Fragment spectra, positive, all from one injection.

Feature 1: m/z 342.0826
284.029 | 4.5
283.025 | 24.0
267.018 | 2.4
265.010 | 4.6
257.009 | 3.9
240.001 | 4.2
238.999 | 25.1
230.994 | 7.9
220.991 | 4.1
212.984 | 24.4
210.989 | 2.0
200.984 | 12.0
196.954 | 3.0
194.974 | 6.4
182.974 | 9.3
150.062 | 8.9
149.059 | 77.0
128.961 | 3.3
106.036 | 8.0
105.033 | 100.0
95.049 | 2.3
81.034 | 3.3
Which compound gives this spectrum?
Reads as calcium adduct ion (CaC17H19N2OCl+). Confidence 0.55. RT 6.5 min.

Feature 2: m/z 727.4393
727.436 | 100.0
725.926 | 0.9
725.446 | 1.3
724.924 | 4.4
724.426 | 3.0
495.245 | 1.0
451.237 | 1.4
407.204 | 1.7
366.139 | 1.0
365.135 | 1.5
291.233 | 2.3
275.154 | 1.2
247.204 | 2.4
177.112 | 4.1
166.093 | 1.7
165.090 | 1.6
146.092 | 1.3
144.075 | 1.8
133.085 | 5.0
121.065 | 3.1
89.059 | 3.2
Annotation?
Fragments with one fitting formula: 146.092 C5H12N3O2+, 89.059 C4H9O2+. No confident formula. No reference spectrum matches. RT 7.4 min.

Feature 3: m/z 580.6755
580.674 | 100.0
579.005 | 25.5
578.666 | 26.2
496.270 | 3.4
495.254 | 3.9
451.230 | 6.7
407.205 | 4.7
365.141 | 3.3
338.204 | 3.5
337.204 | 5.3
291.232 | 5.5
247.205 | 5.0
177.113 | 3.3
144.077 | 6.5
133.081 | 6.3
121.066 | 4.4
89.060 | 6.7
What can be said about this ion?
Fragments with one fitting formula: 121.066 C8H9O+, 89.060 C4H9O2+. No confident formula. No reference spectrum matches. RT 7.4 min.

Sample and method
Organism or sample type: Homo sapiens
Mass spectrometer: maXis
Study design: Untargeted LC-MS/MS metabolomics of human fecal samples extracted with methanol.
Preparation in this study: Standard methanol extraction of feces; C18 reversed-phase UHPLC; Bruker maXis Impact Q-TOF, positive mode LC-MS/MS.
Method: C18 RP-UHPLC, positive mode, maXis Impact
Extract: methanol
Material: feces
Project: DDW fecal samples
Keywords: human, fecal
